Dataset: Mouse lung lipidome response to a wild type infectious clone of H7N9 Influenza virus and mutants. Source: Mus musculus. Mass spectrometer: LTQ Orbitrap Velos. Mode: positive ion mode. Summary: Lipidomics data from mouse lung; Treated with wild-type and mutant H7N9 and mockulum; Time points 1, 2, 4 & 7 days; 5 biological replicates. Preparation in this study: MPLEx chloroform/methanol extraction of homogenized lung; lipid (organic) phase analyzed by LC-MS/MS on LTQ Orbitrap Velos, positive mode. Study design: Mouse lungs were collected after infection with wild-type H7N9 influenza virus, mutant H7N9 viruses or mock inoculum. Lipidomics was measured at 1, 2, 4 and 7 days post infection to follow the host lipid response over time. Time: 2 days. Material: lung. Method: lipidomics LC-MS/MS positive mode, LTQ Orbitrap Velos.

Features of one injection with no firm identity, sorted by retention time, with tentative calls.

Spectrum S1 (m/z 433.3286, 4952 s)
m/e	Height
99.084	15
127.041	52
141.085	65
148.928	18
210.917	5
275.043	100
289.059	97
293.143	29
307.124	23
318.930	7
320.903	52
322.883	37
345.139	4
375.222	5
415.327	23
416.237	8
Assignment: Tentative composition C27H45O4+. A better scan would help confirm this. Some main peaks are unassigned, so the spectrum may be mixed.

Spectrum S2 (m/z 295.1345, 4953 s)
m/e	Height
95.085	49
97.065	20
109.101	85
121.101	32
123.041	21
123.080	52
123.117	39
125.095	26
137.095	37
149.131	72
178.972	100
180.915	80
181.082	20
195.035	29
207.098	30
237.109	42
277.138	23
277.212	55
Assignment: By mass alone: 149.131 C11H17+, 123.117 C9H15+, 123.080 C8H11O+, 121.101 C9H13+, 109.101 C8H13+, 97.065 C6H9O+, 95.085 C7H11+.

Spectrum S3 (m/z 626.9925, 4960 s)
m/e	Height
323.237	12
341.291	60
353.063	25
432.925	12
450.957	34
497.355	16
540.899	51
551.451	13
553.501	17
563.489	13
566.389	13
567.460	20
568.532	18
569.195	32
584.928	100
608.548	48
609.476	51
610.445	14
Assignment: Reads as inorganic or metal-containing ion. A better scan would help confirm this.

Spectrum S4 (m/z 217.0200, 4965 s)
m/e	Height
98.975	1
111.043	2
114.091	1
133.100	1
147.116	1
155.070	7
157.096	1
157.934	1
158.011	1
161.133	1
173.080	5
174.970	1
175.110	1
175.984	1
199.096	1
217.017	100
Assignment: Unassigned.

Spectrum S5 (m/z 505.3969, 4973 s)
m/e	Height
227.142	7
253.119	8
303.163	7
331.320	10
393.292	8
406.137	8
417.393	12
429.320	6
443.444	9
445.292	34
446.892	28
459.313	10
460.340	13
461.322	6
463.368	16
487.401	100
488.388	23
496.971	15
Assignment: Tentative composition C30H53N2O4+. A better scan would help confirm this. Some main peaks are unassigned, so the spectrum may be mixed.

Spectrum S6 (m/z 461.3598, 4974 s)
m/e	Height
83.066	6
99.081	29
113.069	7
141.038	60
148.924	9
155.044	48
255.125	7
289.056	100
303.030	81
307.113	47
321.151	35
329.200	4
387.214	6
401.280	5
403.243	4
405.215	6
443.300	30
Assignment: Composition C29H49O4+; not identified further. A better scan would help confirm this. Some main peaks are unassigned, so the spectrum may be mixed.

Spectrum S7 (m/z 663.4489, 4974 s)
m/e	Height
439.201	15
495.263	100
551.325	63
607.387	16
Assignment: Likely Tris(2,4-di-tert-butylphenyl)phosphate, CC(C)(C)c1ccc(OP(=O)(Oc2ccc(C(C)(C)C)cc2C(C)(C)C)Oc2ccc(C(C)(C)C)cc2C(C)(C)C)c(C(C)(C)C)c1 (C42H63O4P, [M+H]+).
Structure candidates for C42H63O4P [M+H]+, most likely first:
- 0.80 Tris(2,4-di-tert-butylphenyl)phosphate, CC(C)(C)c1ccc(OP(=O)(Oc2ccc(C(C)(C)C)cc2C(C)(C)C)Oc2ccc(C(C)(C)C)cc2C(C)(C)C)c(C(C)(C)C)c1
- 0.04 tris(3,5-ditert-butylphenyl) phosphate, CC(C)(C)c1cc(OP(=O)(Oc2cc(C(C)(C)C)cc(C(C)(C)C)c2)Oc2cc(C(C)(C)C)cc(C(C)(C)C)c2)cc(C(C)(C)C)c1
- 0.16 none of these
Fragment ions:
- 439.201 = C26H32O4P+
- 495.263 = C30H40O4P+
- 551.325 = C34H48O4P+
- 607.387 = C38H56O4P+

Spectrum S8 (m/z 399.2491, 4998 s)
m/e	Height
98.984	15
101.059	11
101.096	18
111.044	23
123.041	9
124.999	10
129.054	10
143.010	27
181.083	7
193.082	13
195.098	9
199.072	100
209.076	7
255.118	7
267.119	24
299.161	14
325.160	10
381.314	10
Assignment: Likely Tri(butoxyethyl)phosphate, CCCCOCCOP(=O)(OCCOCCCC)OCCOCCCC or a close isomer (C18H39O7P, [M+H]+). Likely class: Organic phosphoric acids and derivatives.
Structure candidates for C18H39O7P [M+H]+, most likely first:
- 0.40 Tri(butoxyethyl)phosphate, CCCCOCCOP(=O)(OCCOCCCC)OCCOCCCC
- 0.60 none of these
Fragment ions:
- 98.984 = H4O4P+
- 101.059 = C5H9O2+
- 101.096 = C6H13O+
- 111.044 = C6H7O2+
- 124.999 = C2H6O4P+
- 129.054 = C6H9O3+
- 143.010 = C2H8O5P+
- 199.072 = C6H16O5P+
- 299.161 = C12H28O6P+

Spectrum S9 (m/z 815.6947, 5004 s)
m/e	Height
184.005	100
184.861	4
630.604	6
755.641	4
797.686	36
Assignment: Tentative composition C47H96N2O6P+. A better scan would help confirm this.

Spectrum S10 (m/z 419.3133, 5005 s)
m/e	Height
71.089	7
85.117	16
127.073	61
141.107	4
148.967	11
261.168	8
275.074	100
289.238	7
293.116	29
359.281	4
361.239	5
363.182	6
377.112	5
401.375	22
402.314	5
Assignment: Tentative composition C26H43O4+. A better scan would help confirm this. Some main peaks are unassigned, so the spectrum may be mixed.

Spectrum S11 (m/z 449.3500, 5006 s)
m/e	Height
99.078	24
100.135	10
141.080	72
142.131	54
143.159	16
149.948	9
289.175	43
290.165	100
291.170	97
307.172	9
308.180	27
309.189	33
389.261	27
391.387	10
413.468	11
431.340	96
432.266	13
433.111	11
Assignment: Tentative composition C30H45N2O+. Some main peaks are unassigned, so the spectrum may be mixed.

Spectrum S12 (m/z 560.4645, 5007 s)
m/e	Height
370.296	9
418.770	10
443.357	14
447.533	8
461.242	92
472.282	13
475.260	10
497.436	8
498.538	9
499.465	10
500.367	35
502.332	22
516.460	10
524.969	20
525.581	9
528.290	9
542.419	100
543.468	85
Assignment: Composition C35H62NO4+; not identified further. A better scan would help confirm this.

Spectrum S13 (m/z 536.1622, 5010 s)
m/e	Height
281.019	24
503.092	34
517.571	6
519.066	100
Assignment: Reads as siloxane background ion. A better scan would help confirm this.

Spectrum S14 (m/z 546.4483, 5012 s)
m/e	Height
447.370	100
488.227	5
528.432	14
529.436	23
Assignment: Tentative composition C34H60NO4+. A better scan would help confirm this.
Fragment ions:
- 447.370 = C28H49NO3+•

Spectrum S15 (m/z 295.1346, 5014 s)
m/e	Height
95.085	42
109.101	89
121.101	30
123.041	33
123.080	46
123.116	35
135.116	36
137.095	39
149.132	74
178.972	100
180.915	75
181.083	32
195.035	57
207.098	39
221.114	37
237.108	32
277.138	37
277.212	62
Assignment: By mass alone: 149.132 C11H17+, 137.095 C9H13O+, 135.116 C10H15+, 123.116 C9H15+, 123.080 C8H11O+, 121.101 C9H13+, 109.101 C8H13+, 95.085 C7H11+.

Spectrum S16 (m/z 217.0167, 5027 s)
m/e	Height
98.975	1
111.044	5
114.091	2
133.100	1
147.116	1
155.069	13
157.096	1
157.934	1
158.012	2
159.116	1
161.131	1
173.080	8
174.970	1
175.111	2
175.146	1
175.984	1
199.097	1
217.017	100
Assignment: Precursor loses C3H6 to 174.970. By mass alone: 111.044 C6H7O2+.

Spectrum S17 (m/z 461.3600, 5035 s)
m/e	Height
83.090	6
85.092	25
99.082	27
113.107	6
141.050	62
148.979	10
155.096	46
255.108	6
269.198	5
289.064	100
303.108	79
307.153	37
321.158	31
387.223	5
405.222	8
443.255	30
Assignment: Composition C29H49O4+; not identified further. A better scan would help confirm this. Some main peaks are unassigned, so the spectrum may be mixed.

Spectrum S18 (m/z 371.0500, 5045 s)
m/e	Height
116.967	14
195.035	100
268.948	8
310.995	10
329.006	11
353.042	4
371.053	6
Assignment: Candidate ion formulas, none certain: C15H16FN2O4S2+ 0.36.

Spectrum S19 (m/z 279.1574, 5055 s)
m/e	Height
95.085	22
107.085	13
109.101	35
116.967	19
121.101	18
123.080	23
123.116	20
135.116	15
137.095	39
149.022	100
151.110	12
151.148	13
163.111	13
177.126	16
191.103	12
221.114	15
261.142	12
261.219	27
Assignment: Likely formula C16H22O4 ([M+H]+, ion C16H23O4+).
Fragment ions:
- 95.085 = C7H11+
- 107.085 = C8H11+
- 109.101 = C8H13+
- 121.101 = C9H13+
- 123.080 = C8H11O+
- 123.116 = C9H15+
- 135.116 = C10H15+
- 137.095 = C9H13O+
- 149.022 = C8H5O3+
- 151.148 = C11H19+
- 163.111 = C11H15O+
- 177.126 = C12H17O+

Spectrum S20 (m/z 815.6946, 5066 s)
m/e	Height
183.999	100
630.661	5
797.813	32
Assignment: Tentative composition C47H96N2O6P+. A better scan would help confirm this.
Fragment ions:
- 183.999 = C3H7NO6P+

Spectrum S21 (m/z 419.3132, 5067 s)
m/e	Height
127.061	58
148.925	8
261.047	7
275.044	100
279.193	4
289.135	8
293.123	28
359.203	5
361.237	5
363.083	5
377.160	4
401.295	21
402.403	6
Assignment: Composition C26H43O4+; not identified further. A better scan would help confirm this. Some main peaks are unassigned, so the spectrum may be mixed.

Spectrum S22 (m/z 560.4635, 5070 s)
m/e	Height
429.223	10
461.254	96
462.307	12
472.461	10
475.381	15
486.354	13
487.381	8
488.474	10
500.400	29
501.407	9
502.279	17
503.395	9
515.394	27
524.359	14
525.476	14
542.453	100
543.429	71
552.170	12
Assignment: Tentative composition C35H62NO4+.

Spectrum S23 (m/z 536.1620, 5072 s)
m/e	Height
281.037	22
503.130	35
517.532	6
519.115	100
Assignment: Reads as siloxane background ion. A better scan would help confirm this.

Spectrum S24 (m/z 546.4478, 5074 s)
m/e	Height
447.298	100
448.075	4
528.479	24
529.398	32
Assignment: Tentative composition C34H60NO4+. A better scan would help confirm this. Some main peaks are unassigned, so the spectrum may be mixed.

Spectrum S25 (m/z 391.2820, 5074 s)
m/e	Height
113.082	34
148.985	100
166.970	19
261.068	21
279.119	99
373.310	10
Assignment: Tentative composition C24H39O4+. A better scan would help confirm this. Some main peaks are unassigned, so the spectrum may be mixed.
